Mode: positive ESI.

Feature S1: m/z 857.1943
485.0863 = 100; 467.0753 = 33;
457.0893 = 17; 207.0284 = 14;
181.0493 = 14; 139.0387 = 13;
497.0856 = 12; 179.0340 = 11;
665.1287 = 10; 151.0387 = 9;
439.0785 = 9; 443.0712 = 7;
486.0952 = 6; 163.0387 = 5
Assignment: Ion formula probably C41H38NaO19+. Another ion of the same compound would help confirm this. Retention 5.6 min.
Fragment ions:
- 139.0387 = C7H7O3+
- 151.0387 = C8H7O3+
- 163.0387 = C9H7O3+
- 179.0340 = C9H7O4+
- 181.0493 = C9H9O4+
- 207.0284 = C10H7O5+
- 439.0785 = C24H16NaO7+
- 457.0893 = C24H18NaO8+

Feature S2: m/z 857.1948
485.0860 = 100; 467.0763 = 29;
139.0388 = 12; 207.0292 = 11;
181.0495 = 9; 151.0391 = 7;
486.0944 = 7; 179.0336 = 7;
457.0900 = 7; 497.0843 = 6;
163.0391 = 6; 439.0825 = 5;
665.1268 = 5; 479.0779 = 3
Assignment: Ion formula probably C41H38NaO19+. Another ion of the same compound would help confirm this. Retention 5.6 min.
Fragment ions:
- 139.0388 = C7H7O3+
- 151.0391 = C8H7O3+
- 163.0391 = C9H7O3+
- 179.0336 = C9H7O4+
- 181.0495 = C9H9O4+
- 207.0292 = C10H7O5+
- 439.0825 = C26H15O7+
- 497.0843 = C26H18NaO9+

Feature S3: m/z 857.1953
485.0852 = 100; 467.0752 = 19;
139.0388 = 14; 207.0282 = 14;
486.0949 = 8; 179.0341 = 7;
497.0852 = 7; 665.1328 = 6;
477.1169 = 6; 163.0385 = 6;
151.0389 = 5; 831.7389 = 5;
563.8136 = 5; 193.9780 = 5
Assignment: Ion formula probably C41H38NaO19+. Another ion of the same compound would help confirm this. Retention 5.6 min.
Fragment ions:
- 139.0388 = C7H7O3+
- 151.0389 = C8H7O3+
- 163.0385 = C9H7O3+
- 179.0341 = C9H7O4+
- 207.0282 = C10H7O5+

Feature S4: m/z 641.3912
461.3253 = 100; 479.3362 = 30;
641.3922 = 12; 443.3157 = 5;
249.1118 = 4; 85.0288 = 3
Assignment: Precursor loses C6H10O5 to 479.3362, C6H12O6 to 461.3253. Tentative formulas, best first: C34H57O11+ 0.81. Top candidate: [M+H]+ of C34H56O11. Under C34H57O11+: main product ions: 479.3362 C28H47O6+, 461.3253 C28H45O5+, 443.3157 C28H43O4+. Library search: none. Retention 5.6 min.

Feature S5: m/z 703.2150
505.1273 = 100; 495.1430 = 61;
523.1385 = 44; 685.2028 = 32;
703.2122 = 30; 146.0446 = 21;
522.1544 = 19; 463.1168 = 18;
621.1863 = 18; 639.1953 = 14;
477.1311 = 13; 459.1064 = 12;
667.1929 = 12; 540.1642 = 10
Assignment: Precursor loses H2O to 685.2028, 2 H2O to 667.1929. Tentative formulas, best first: C36H35N2O13+ 0.45; C24H39N4O20+ 0.14. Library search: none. Retention 5.6 min.

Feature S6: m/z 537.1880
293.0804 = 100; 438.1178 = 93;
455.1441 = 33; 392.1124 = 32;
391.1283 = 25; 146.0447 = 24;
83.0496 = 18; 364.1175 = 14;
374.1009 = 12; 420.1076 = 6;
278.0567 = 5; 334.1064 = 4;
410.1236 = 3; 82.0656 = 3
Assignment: Precursor loses C6H10O4 to 391.1283. By mass alone: 83.0496 C5H7O+. Tentative formulas, best first: C28H29N2O9+ 0.12. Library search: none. Retention 5.6 min.

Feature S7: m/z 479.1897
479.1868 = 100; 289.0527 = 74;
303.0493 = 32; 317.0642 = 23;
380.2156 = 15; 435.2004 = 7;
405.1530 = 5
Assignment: Ion formula probably C22H32NaO10+. Retention 5.6 min.
Ranked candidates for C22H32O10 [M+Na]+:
- CC1=CC(=O)CC(C)(C)C1C=CC(C)OC1OC(COC(=O)CC(=O)O)C(O)C(O)C1O (in silico) (0.15)
- other (0.85)
Fragment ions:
- 289.0527 = C9H14NaO9+
- 303.0493 = C13H12NaO7+
- 317.0642 = C14H14NaO7+
- 435.2004 = C21H32NaO8+
- 479.1868 = C22H32NaO10+ precursor

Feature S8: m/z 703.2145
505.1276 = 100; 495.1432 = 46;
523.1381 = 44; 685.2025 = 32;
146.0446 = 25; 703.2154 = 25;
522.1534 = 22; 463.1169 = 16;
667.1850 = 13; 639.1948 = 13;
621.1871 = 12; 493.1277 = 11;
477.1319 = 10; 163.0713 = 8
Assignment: Precursor loses H2O to 685.2025. Tentative formulas, best first: C36H35N2O13+ 0.45. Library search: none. Retention 5.7 min.

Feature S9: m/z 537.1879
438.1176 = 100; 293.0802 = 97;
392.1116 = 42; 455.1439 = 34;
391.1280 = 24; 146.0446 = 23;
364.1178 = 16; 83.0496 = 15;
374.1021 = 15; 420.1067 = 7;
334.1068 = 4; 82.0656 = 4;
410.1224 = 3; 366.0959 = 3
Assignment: Precursor loses C6H10O4 to 391.1280. By mass alone: 83.0496 C5H7O+. Tentative formulas, best first: C28H29N2O9+ 0.12. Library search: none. Retention 5.7 min.

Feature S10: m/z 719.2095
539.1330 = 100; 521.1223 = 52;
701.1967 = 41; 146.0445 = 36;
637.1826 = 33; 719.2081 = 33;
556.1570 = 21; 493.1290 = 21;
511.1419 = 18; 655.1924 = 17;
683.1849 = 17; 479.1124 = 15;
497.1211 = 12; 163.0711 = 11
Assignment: Precursor loses H2O to 701.1967, CH2O2 + H2O to 655.1924. Tentative formulas, best first: C36H35N2O14+ 0.39. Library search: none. Retention 5.7 min.

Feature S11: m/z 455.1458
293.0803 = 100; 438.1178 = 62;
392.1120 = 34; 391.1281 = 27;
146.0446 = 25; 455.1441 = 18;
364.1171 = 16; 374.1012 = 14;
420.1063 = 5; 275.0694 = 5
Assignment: Precursor loses NH3 to 438.1178, CH2O2 + H2O to 391.1281. Tentative formulas, best first: C23H23N2O8+ 0.82; C15H27N4O10S+ 0.16. Under C23H23N2O8+: peaks explained: 438.1178 C23H20NO8+, 420.1063 C23H18NO7+, 392.1120 C22H18NO6+, 391.1281 C22H19N2O5+, 374.1012 C22H16NO5+, 364.1171 C21H18NO5+, 293.0803 C18H13O4+, 275.0694 C18H11O3+, 146.0446 C5H8NO4+. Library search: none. Retention 5.7 min.

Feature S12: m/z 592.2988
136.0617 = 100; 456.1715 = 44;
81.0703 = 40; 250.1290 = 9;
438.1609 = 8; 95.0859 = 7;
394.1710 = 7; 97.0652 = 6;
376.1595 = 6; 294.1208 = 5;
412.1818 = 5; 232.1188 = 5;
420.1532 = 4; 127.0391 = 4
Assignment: Ion formula probably C27H46NO13+. A better scan would help confirm this. Retention 5.7 min.

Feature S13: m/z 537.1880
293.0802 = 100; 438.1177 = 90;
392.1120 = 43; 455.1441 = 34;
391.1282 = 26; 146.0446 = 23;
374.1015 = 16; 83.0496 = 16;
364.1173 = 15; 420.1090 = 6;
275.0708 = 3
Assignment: Precursor loses C6H10O4 to 391.1282. By mass alone: 83.0496 C5H7O+. Tentative formulas, best first: C28H29N2O9+ 0.13. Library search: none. Retention 5.7 min.

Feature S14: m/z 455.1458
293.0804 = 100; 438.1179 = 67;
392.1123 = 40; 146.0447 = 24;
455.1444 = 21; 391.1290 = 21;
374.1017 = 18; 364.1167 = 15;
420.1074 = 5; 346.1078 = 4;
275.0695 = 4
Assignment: Precursor loses NH3 to 438.1179, CH2O2 + H2O to 391.1290. Tentative formulas, best first: C23H23N2O8+ 0.75; C15H27N4O10S+ 0.16. Under C23H23N2O8+: main product ions: 438.1179 C23H20NO8+, 420.1074 C23H18NO7+, 392.1123 C22H18NO6+, 391.1290 C22H19N2O5+, 374.1017 C22H16NO5+, 364.1167 C21H18NO5+, 293.0804 C18H13O4+, 146.0447 C5H8NO4+. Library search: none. Retention 5.7 min.

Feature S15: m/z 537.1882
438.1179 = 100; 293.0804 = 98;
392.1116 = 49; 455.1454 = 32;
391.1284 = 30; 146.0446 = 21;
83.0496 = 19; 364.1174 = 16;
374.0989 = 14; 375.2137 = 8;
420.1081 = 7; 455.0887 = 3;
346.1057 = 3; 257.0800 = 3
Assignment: Precursor loses C6H10O4 to 391.1284. By mass alone: 83.0496 C5H7O+. Tentative formulas, best first: C28H29N2O9+ 0.10. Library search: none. Retention 5.7 min.

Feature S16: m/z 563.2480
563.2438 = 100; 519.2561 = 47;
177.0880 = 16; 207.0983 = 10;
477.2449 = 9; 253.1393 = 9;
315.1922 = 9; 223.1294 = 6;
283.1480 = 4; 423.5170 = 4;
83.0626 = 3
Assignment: C27H40NaO11+; most likely C27H40O11 as [M+Na]+. No structure assigned. Retention 5.7 min.
Fragment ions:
- 177.0880 = C9H14NaO2+
- 207.0983 = C10H16NaO3+
- 283.1480 = C22H19+
- 315.1922 = C18H28NaO3+
- 477.2449 = C24H38NaO8+
- 519.2561 = C26H40NaO9+
- 563.2438 = C27H40NaO11+ precursor

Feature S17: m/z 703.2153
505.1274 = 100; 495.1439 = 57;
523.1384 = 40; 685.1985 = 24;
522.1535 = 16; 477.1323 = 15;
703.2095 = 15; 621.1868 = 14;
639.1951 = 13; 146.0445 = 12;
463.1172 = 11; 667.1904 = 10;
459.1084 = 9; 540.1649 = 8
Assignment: Tentative formulas, best first: C36H35N2O13+ 0.08. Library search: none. Retention 5.7 min.

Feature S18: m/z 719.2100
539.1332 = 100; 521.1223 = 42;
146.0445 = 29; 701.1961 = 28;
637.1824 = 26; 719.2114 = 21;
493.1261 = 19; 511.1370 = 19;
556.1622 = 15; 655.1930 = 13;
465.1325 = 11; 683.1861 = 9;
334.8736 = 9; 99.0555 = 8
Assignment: Precursor loses CH2O2 + H2O to 655.1930. By mass alone: 99.0555 C4H7N2O+. Tentative formulas, best first: C36H35N2O14+ 0.41. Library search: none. Retention 5.7 min.

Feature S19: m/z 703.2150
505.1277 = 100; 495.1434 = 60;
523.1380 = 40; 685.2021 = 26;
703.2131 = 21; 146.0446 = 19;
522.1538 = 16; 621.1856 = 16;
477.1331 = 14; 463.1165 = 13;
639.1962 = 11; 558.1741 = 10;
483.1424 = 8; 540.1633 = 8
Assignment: Precursor loses H2O to 685.2021, CH2O2 + H2O to 639.1962. Tentative formulas, best first: C36H35N2O13+ 0.41. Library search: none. Retention 5.7 min.

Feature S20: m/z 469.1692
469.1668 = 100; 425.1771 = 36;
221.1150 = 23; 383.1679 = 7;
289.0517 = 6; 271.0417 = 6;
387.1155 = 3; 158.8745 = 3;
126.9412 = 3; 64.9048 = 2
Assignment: C20H30NaO11+; most likely C20H30O11 as [M+Na]+. No structure assigned. Retention 5.7 min.
Fragment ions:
- 221.1150 = C11H18NaO3+
- 271.0417 = C9H12NaO8+
- 383.1679 = C17H28NaO8+
- 425.1771 = C19H30NaO9+
- 469.1668 = C20H30NaO11+ precursor

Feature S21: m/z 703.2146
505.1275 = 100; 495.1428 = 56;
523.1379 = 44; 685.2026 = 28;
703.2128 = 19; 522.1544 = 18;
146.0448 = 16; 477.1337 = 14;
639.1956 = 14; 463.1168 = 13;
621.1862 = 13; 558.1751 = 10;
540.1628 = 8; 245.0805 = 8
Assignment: Precursor loses H2O to 685.2026. Tentative formulas, best first: C36H35N2O13+ 0.40. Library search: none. Retention 5.8 min.

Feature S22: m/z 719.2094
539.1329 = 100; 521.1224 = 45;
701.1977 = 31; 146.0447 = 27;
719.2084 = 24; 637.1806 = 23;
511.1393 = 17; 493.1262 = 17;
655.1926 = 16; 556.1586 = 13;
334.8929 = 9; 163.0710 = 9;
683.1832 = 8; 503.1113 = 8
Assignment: Precursor loses H2O to 701.1977, CH2O2 + H2O to 655.1926. Tentative formulas, best first: C34H36N2NaO14+ 0.44. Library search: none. Retention 5.8 min.

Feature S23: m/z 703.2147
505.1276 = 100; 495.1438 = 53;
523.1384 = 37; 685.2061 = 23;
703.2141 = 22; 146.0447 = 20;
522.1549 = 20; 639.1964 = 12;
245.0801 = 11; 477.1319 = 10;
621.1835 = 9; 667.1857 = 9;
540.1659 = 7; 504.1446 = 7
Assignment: Precursor loses H2O to 685.2061, CH2O2 + H2O to 639.1964. Tentative formulas, best first: C36H35N2O13+ 0.44. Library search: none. Retention 5.8 min.

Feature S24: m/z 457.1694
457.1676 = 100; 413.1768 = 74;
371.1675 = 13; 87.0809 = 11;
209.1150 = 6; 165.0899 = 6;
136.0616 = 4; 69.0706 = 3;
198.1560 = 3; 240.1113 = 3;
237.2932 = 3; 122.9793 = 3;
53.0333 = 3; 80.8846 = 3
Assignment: C19H30NaO11+; most likely C19H30O11 as [M+Na]+. No structure assigned. Retention 5.8 min.
Fragment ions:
- 69.0706 = C5H9+
- 87.0809 = C5H11O+
- 209.1150 = C10H18NaO3+
- 371.1675 = C16H28NaO8+
- 413.1768 = C18H30NaO9+
- 457.1676 = C19H30NaO11+ precursor

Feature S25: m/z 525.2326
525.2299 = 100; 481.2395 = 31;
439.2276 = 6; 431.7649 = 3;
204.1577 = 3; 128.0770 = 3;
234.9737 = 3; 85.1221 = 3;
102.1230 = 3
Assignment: Ion formula probably C24H38NaO11+. Another ion of the same compound would help confirm this. Retention 5.8 min.
Fragment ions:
- 481.2395 = C23H38NaO9+
- 525.2299 = C24H38NaO11+ precursor

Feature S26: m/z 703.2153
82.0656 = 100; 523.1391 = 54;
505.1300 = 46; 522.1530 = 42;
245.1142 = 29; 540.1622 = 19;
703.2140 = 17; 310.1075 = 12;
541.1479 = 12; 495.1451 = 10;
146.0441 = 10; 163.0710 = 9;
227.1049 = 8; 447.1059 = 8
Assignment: By mass alone: 82.0656 C5H8N+. Tentative formulas, best first: C24H39N4O20+ 0.08. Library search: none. Retention 5.8 min.

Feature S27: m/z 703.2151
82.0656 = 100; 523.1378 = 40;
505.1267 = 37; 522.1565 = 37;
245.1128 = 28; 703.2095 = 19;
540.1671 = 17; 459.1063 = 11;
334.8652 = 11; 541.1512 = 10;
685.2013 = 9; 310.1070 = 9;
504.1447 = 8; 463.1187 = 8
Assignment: By mass alone: 82.0656 C5H8N+. Tentative formulas, best first: C36H35N2O13+ 0.32. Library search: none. Retention 5.8 min.

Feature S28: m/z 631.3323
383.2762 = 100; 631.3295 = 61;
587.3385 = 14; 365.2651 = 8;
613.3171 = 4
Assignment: Tentative formulas, best first: C29H52NaO13+ 0.09. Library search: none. Retention 5.8 min.

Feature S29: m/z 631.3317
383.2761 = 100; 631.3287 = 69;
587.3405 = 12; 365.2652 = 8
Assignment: Precursor loses CO2 to 587.3405. Formula: undetermined. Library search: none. Retention 5.8 min.

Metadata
Species: Hemerocallis
MS platform: Orbitrap Fusion
Material: leaf
Setting: botanical garden, adult live plants
Title: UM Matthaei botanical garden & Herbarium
Tags: Plant peptides
